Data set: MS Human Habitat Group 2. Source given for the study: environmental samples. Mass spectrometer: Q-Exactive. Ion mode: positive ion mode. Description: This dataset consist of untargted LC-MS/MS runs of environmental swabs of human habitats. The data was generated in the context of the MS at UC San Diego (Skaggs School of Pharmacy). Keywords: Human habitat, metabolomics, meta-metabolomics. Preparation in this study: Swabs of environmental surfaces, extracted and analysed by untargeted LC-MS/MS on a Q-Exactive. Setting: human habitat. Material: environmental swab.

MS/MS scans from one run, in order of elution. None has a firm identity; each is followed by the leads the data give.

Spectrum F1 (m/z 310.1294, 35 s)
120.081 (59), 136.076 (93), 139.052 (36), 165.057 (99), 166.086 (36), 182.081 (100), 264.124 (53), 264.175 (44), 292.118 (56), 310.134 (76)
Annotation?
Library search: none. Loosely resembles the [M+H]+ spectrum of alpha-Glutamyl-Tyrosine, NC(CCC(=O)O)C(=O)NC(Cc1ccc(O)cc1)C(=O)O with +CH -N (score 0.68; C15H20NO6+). Tentative formulas, best first: C15H20NO6+ (score 0.71, explains 70%). Top candidate: [M+H]+ of C15H19NO6. Under C15H20NO6+: main product ions: 292.118 C15H18NO5+, 264.124 C14H18NO4+, 182.081 C9H12NO3+, 166.086 C9H12NO2+, 136.076 C8H10NO+, 120.081 C8H10N+. Precursor loses H2O to 292.118, CH2O2 to 264.124.

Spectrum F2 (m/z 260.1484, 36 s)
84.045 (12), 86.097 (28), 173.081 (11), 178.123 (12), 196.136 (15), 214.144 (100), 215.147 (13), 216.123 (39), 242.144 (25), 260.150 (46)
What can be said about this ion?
Ion formula probably C12H22NO5+. This scan alone may not settle the call. Confidence 0.81.
Peaks: 260.150: precursor | 216.123: C10H18NO4+ | 214.144: C11H20NO3+ | 178.123: C11H16NO+ | 173.081: C8H13O4+ | 86.097: C5H12N+ | 84.045: C4H6NO+

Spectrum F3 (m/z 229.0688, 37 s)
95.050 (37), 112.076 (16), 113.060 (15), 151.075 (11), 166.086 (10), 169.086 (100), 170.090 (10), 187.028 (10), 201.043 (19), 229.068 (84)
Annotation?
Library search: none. No formula scored well. Low-mass fragments fit 113.060 C6H9O2+.

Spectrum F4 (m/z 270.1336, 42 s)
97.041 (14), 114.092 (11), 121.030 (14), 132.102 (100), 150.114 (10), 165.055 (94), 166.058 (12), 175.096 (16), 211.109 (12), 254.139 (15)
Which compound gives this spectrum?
[M+H]+ of C13H19NO5; a weak lead is 2-[bis(2-hydroxyethyl)amino]ethyl 2-hydroxybenzoate, O=C(OCCN(CCO)CCO)c1ccccc1O or something close to it. Confidence 0.50.
Ranked candidates for C13H19NO5 [M+H]+: 2-[bis(2-hydroxyethyl)amino]ethyl 2-hydroxybenzoate, O=C(OCCN(CCO)CCO)c1ccccc1O 18% | O=C(OCCN(CCO)CCO)c1ccc(O)cc1 (in silico) 3% | other 79%
Peaks: 175.096: C8H15O4+ | 165.055: C9H9O3+ | 132.102: C6H14NO2+ | 114.092: C6H12NO+

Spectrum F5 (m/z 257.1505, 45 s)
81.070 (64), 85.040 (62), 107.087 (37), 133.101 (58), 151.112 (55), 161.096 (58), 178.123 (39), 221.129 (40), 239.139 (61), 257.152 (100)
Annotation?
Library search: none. Tentative formulas, best first: C12H21N2O4+ (score 0.56, explains 65%). Top candidate: [M+H]+ of C12H20N2O4. Under C12H21N2O4+: fragments: 239.139 C12H19N2O3+, 221.129 C12H17N2O2+, 178.123 C11H16NO+, 161.096 C11H13O+, 151.112 C10H15O+, 133.101 C10H13+, 85.040 C3H5N2O+, 81.070 C6H9+. Precursor loses 2 H2O to 221.129.

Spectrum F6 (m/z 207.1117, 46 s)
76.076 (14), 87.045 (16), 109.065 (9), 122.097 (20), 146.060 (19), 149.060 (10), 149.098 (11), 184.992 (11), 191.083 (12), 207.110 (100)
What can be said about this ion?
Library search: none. No formula scored well. Low-mass fragments fit 122.097 C8H12N+, 109.065 C7H9O+, 87.045 C4H7O2+, 76.076 C3H10NO+.

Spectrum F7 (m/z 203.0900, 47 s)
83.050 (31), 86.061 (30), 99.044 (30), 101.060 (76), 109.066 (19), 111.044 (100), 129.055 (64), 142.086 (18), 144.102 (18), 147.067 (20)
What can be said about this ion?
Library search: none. No formula scored well. Low-mass fragments fit 142.086 C7H12NO2+, 129.055 C6H9O3+, 111.044 C6H7O2+, 101.060 C5H9O2+, 99.044 C5H7O2+, 86.061 C4H8NO+, 83.050 C5H7O+.

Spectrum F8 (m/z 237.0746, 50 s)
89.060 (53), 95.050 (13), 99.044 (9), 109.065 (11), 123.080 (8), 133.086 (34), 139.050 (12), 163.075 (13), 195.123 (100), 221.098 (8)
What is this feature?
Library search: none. No formula scored well. Precursor loses C2H2O3 to 163.075. Low-mass fragments fit 133.086 C6H13O3+, 109.065 C7H9O+, 99.044 C5H7O2+, 95.050 C6H7O+, 89.060 C4H9O2+.

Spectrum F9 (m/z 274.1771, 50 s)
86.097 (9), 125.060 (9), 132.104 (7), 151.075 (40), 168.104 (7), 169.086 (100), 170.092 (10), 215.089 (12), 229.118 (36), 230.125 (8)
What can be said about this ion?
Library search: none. No formula scored well. Low-mass fragments fit 125.060 C7H9O2+, 86.097 C5H12N+.

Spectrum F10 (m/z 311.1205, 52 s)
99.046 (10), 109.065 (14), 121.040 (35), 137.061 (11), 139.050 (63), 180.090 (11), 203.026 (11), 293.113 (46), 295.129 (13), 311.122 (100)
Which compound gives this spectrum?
Ion formula probably C12H20N2NaO6+. This spectrum alone may not be enough to confirm it.

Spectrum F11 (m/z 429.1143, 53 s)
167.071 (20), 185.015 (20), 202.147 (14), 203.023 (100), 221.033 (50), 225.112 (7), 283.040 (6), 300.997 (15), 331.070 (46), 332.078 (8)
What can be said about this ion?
Ion formula probably C17H26KO10+. This ion alone may not settle the call. Much of the strong signal is not assigned to this ion.

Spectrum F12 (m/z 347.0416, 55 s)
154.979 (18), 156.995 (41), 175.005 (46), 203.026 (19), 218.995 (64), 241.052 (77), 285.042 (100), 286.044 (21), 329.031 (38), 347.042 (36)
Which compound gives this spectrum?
Reads as metal adduct ion. Confidence 0.59.

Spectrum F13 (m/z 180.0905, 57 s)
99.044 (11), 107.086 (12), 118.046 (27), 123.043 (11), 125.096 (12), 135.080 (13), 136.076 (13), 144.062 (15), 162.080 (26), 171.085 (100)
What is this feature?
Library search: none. No formula scored well. Precursor loses H2O to 162.080. Low-mass fragments fit 136.076 C8H10NO+, 107.086 C8H11+.

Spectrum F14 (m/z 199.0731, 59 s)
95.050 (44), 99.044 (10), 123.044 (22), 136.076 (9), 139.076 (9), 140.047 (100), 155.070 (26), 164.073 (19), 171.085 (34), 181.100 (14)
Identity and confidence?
Ion formula probably C11H12NaO2+. This ion alone may not settle the call. Much of the strong signal is not assigned to this ion.

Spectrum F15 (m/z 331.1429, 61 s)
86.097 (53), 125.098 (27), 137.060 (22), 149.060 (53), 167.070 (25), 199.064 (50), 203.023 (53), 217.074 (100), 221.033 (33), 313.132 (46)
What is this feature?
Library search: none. No formula scored well. Precursor loses H2O to 313.132. Low-mass fragments fit 86.097 C5H12N+.

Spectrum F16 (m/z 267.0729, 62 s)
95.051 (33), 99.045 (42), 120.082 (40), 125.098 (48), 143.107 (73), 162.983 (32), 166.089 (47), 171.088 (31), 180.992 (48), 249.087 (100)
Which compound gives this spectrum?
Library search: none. No formula scored well. Low-mass fragments fit 99.045 C5H7O2+.

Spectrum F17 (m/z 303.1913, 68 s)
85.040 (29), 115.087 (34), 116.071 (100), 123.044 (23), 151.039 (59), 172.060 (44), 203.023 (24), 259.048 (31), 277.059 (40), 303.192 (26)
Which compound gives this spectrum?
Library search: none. No formula scored well. Low-mass fragments fit 123.044 C7H7O2+, 116.071 C5H10NO2+, 115.087 C5H11N2O+, 85.040 C3H5N2O+.

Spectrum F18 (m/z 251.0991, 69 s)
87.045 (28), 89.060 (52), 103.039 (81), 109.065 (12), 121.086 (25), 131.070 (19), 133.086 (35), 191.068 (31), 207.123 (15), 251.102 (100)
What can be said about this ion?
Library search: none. No formula scored well. Low-mass fragments fit 133.086 C6H13O3+, 131.070 C6H11O3+, 121.086 C5H13O3+, 109.065 C7H9O+, 103.039 C4H7O3+, 89.060 C4H9O2+, 87.045 C4H7O2+.

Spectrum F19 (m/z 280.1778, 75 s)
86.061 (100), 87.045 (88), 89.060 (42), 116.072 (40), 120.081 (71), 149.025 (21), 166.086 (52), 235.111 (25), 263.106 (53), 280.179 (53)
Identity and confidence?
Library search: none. No formula scored well. Low-mass fragments fit 120.081 C8H10N+, 89.060 C4H9O2+, 87.045 C4H7O2+.

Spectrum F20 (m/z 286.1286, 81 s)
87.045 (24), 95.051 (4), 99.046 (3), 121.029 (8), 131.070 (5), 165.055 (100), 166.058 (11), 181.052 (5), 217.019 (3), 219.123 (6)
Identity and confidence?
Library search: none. Tentative formulas, best first: C13H20NO6+ (score 0.71, explains 57%). Under C13H20NO6+: main product ions: 219.123 C10H19O5+, 165.055 C9H9O3+, 131.070 C6H11O3+, 121.029 C7H5O2+, 87.045 C4H7O2+.

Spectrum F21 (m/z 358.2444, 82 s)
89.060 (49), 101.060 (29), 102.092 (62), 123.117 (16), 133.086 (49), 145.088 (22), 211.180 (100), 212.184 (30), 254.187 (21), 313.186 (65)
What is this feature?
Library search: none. No formula scored well. Low-mass fragments fit 133.086 C6H13O3+, 123.117 C9H15+, 102.092 C5H12NO+, 101.060 C5H9O2+, 89.060 C4H9O2+.

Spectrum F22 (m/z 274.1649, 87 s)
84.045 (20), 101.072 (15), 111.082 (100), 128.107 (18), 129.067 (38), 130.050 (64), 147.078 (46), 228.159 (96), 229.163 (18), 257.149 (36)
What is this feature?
Ion C13H24NO5+, likely [M+H]+ of C13H23NO5; structure open. Much of the strong signal is not assigned to this ion.

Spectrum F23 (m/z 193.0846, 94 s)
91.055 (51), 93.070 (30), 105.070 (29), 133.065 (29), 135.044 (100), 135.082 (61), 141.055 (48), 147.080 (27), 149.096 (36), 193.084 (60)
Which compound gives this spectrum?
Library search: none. No formula scored well. Precursor loses CO2 to 149.096. Low-mass fragments fit 149.096 C10H13O+, 141.055 C7H9O3+, 105.070 C8H9+, 93.070 C7H9+, 91.055 C7H7+.

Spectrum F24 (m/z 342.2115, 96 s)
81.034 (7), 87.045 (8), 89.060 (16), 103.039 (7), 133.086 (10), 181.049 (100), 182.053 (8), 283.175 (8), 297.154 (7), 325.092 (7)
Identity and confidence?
Ion formula probably C14H32NO8+. Confidence 0.67.
Peaks: 297.154: C12H25O8+ | 283.175: C12H27O7+ | 181.049: C9H9O4+ | 133.086: C6H13O3+ | 103.039: C4H7O3+ | 89.060: C4H9O2+ | 87.045: C4H7O2+ | 81.034: C5H5O+

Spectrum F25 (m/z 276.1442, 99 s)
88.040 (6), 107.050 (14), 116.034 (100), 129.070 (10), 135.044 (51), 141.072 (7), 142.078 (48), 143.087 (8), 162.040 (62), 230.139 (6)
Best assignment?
Ion formula probably C12H22NO6+. Confidence 0.69.
Peaks: 230.139: C11H20NO4+ | 162.040: C5H8NO5+ | 142.078: C11H10+• | 135.044: C8H7O2+ | 129.070: C10H9+ | 116.034: C4H6NO3+ | 107.050: C7H7O+ | 88.040: C3H6NO2+

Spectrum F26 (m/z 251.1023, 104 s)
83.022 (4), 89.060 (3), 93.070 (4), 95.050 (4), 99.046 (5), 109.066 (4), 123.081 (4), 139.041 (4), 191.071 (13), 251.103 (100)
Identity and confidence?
Ion formula probably C12H15N2O4+.

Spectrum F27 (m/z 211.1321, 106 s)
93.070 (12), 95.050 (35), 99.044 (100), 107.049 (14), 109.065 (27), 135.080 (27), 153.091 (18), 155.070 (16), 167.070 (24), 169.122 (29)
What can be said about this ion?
Ion C12H19O3+, likely [M+H]+ of C12H18O3; structure open. Confidence 0.87.
Peaks: 169.122: C10H17O2+ | 167.070: C9H11O3+ | 155.070: C8H11O3+ | 153.091: C9H13O2+ | 109.065: C7H9O+ | 107.049: C7H7O+ | 99.044: C5H7O2+ | 95.050: C6H7O+ | 93.070: C7H9+

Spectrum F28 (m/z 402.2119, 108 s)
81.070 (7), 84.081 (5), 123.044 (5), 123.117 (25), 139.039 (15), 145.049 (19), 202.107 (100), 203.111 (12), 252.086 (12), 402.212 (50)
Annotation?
Ion C19H32NO8+, likely [M+H]+ of C19H31NO8; structure open. Confidence 0.90.
Ranked candidates for C19H31NO8 [M+H]+: CC1(C)CC(OC(=O)CCC(=O)O)CC(C)(C)N1CCOC(=O)CCC(=O)O (in silico) 21% | other 79%
Peaks: 402.212: precursor | 202.107: C9H16NO4+ | 145.049: C6H9O4+ | 139.039: C7H7O3+ | 123.117: C9H15+ | 123.044: C7H7O2+ | 84.081: C5H10N+ | 81.070: C6H9+

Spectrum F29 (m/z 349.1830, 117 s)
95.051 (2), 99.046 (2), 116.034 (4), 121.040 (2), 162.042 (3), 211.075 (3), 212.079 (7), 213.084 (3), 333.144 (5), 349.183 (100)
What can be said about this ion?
Ion formula probably C14H30NaO8+. This ion alone may not settle the call.

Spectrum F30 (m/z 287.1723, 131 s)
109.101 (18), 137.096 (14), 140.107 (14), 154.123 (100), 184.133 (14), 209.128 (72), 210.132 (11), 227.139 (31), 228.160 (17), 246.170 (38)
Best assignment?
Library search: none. No formula scored well. Low-mass fragments fit 154.123 C9H16NO+, 140.107 C8H14NO+, 137.096 C9H13O+, 109.101 C8H13+.
